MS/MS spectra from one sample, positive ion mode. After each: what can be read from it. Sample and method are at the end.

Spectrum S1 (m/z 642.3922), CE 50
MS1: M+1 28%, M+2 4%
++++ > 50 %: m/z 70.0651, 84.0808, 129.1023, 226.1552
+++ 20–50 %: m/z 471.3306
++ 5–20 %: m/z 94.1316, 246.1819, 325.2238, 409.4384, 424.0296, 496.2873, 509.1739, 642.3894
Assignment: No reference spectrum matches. Formula: undetermined. Fragments with one fitting formula: 129.1023 C6H13N2O+, 84.0808 C5H10N+, 70.0651 C4H8N+. Eluted at 15.6 min.

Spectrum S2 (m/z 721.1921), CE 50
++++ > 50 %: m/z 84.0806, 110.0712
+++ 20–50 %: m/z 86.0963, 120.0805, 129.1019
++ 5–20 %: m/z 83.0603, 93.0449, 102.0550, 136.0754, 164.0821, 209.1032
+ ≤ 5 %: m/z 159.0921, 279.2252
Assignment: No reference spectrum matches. Formula: undetermined. Fragments with one fitting formula: 136.0754 C8H10NO+, 129.1019 C6H13N2O+, 120.0805 C8H10N+, 110.0712 C5H8N3+, 102.0550 C4H8NO2+, 93.0449 C5H5N2+, 86.0963 C5H12N+, 84.0806 C5H10N+, 83.0603 C4H7N2+. The spectrum may be mixed. Eluted at 15.6 min.

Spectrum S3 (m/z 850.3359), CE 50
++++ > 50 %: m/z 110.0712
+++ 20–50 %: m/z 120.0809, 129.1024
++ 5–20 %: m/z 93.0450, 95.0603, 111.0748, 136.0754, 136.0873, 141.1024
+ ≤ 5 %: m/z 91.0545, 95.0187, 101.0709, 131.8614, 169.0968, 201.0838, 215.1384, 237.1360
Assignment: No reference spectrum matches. Formula: undetermined. Fragments with one fitting formula: 141.1024 C7H13N2O+, 136.0873 C7H10N3+, 136.0754 C8H10NO+, 129.1024 C6H13N2O+, 120.0809 C8H10N+, 110.0712 C5H8N3+, 95.0603 C5H7N2+, 93.0450 C5H5N2+. The spectrum may be mixed. Eluted at 15.6 min.

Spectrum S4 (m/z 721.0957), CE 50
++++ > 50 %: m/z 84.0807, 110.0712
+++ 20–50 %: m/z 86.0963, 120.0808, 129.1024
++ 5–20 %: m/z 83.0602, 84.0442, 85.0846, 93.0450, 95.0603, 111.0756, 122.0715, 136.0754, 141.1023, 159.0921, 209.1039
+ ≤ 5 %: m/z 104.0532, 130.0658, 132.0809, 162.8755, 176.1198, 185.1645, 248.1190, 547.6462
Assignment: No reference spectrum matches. Formula: undetermined. Fragments with one fitting formula: 141.1023 C7H13N2O+, 136.0754 C8H10NO+, 129.1024 C6H13N2O+, 122.0715 C6H8N3+, 120.0808 C8H10N+, 110.0712 C5H8N3+, 95.0603 C5H7N2+, 93.0450 C5H5N2+, 86.0963 C5H12N+, 84.0807 C5H10N+, 84.0442 C4H6NO+, 83.0602 C4H7N2+. The spectrum may be mixed. Eluted at 15.7 min.

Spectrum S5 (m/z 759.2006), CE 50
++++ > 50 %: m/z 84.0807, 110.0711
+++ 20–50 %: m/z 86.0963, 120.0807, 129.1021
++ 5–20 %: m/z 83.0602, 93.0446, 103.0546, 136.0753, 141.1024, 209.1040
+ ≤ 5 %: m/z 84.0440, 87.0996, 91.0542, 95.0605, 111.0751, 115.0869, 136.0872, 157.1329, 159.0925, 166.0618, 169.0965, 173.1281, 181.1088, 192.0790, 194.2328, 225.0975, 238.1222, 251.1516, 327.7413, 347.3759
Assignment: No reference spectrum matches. Formula: undetermined. Fragments with one fitting formula: 141.1024 C7H13N2O+, 136.0753 C8H10NO+, 129.1021 C6H13N2O+, 120.0807 C8H10N+, 110.0711 C5H8N3+, 103.0546 C8H7+, 93.0446 C5H5N2+, 86.0963 C5H12N+, 84.0807 C5H10N+, 83.0602 C4H7N2+. The spectrum may be mixed. Eluted at 15.7 min.

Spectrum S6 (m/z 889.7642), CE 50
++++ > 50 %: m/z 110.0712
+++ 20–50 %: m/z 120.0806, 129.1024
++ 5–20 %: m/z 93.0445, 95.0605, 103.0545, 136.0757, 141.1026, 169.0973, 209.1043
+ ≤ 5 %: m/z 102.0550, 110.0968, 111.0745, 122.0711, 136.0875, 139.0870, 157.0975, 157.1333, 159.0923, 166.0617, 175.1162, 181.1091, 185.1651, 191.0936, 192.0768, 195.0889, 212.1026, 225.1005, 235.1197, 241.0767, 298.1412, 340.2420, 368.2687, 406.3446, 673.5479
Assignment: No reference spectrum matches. Formula: undetermined. Fragments with one fitting formula: 169.0973 C8H13N2O2+, 141.1026 C7H13N2O+, 136.0757 C8H10NO+, 129.1024 C6H13N2O+, 120.0806 C8H10N+, 110.0712 C5H8N3+, 103.0545 C8H7+, 95.0605 C5H7N2+, 93.0445 C5H5N2+. The spectrum may be mixed. Eluted at 15.7 min.

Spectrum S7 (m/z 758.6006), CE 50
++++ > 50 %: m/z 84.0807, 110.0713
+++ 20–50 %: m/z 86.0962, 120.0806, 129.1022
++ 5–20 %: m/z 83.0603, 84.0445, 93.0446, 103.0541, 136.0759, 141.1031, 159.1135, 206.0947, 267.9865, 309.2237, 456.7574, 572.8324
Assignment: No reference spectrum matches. Formula: undetermined. Fragments with one fitting formula: 136.0759 C8H10NO+, 129.1022 C6H13N2O+, 120.0806 C8H10N+, 110.0713 C5H8N3+, 103.0541 C8H7+, 93.0446 C5H5N2+, 86.0962 C5H12N+, 84.0807 C5H10N+, 84.0445 C4H6NO+, 83.0603 C4H7N2+. Eluted at 15.7 min.

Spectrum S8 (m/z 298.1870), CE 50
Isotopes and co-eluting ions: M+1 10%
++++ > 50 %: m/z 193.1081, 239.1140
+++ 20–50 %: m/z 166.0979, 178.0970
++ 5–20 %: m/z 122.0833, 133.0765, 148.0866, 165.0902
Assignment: Tentative composition C13H24N5O3+. Estimated probability 0.76. Eluted at 15.7 min.
Peak assignments: 133.0765 = C8H9N2+ | 148.0866 = C8H10N3+ | 165.0902 = C10H13O2+ | 166.0979 = C8H12N3O+ | 178.0970 = C9H12N3O+ | 193.1081 = C9H13N4O+ | 239.1140 = C10H15N4O3+
Chance of each structure for C13H24N5O3 [M]+: Diphthamide, C[N+](C)(C)C(CCc1nc(CC(N)C(=O)O)c[nH]1)C(N)=O 0.26 | other 0.74

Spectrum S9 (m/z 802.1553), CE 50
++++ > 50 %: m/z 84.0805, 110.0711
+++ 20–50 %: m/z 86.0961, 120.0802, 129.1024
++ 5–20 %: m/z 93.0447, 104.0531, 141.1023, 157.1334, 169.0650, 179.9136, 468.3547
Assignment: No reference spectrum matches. Formula: undetermined. Fragments with one fitting formula: 157.1334 C8H17N2O+, 141.1023 C7H13N2O+, 129.1024 C6H13N2O+, 110.0711 C5H8N3+, 93.0447 C5H5N2+, 86.0961 C5H12N+, 84.0805 C5H10N+. The spectrum may be mixed. Eluted at 15.7 min.

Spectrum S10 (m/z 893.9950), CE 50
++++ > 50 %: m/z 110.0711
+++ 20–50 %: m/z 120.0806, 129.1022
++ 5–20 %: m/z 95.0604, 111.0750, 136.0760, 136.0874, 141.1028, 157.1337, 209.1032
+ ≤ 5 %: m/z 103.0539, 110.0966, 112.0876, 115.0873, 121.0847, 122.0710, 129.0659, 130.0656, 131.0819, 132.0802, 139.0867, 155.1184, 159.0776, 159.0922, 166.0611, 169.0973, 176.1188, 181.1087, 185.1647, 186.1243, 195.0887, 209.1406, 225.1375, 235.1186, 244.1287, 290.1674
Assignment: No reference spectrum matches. Formula: undetermined. Fragments with one fitting formula: 157.1337 C8H17N2O+, 136.0760 C8H10NO+, 129.1022 C6H13N2O+, 120.0806 C8H10N+, 110.0711 C5H8N3+, 95.0604 C5H7N2+. The spectrum may be mixed. Eluted at 15.7 min.

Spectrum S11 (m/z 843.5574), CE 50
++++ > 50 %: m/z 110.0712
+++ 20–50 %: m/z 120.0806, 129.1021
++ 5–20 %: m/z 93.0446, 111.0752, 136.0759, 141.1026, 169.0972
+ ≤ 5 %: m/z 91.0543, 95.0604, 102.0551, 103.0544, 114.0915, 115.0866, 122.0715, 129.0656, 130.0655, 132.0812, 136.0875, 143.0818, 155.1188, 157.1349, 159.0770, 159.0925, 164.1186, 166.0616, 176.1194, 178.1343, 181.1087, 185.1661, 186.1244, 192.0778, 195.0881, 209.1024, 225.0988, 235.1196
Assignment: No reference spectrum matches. Formula: undetermined. Fragments with one fitting formula: 169.0972 C8H13N2O2+, 141.1026 C7H13N2O+, 136.0759 C8H10NO+, 129.1021 C6H13N2O+, 120.0806 C8H10N+, 110.0712 C5H8N3+, 93.0446 C5H5N2+. The spectrum may be mixed. Eluted at 15.7 min.

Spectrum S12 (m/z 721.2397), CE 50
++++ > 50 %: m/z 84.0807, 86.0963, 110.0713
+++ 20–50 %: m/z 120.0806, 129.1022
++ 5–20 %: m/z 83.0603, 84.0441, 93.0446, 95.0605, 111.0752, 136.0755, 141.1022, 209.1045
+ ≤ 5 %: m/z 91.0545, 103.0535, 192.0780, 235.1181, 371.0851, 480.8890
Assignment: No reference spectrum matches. Formula candidates: C28H41N4O18+ 0.23. Fragments with one fitting formula: 141.1022 C7H13N2O+, 136.0755 C8H10NO+, 129.1022 C6H13N2O+, 120.0806 C8H10N+, 110.0713 C5H8N3+, 95.0605 C5H7N2+, 93.0446 C5H5N2+, 86.0963 C5H12N+, 84.0807 C5H10N+, 84.0441 C4H6NO+, 83.0603 C4H7N2+. The spectrum may be mixed. Eluted at 15.7 min.

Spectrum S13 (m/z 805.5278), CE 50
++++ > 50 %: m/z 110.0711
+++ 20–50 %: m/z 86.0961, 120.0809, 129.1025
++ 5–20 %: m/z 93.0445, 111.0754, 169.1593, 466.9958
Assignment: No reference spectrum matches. Formula: undetermined. Fragments with one fitting formula: 129.1025 C6H13N2O+, 120.0809 C8H10N+, 110.0711 C5H8N3+, 93.0445 C5H5N2+, 86.0961 C5H12N+. The spectrum may be mixed. Eluted at 15.7 min.

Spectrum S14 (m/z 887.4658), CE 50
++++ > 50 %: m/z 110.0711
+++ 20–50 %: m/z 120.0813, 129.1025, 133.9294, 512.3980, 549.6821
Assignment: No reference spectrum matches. Formula: undetermined. Fragments with one fitting formula: 129.1025 C6H13N2O+, 110.0711 C5H8N3+. The spectrum may be mixed. Eluted at 15.7 min.

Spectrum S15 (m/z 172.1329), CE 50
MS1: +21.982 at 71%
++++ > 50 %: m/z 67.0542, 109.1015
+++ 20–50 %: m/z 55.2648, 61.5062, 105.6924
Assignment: The ion is C9H18NO2+. Estimated probability 1.00. Eluted at 15.7 min.
Peak assignments: 67.0542 = C5H7+ | 109.1015 = C8H13+

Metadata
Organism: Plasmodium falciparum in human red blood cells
Mass spectrometer: Thermo Orbitrap Exploris 240
Strain: PfD7-GFP
Time: 8 h
Health: infected
Treatment: vehicle (DMSO)
Material: red blood cells
This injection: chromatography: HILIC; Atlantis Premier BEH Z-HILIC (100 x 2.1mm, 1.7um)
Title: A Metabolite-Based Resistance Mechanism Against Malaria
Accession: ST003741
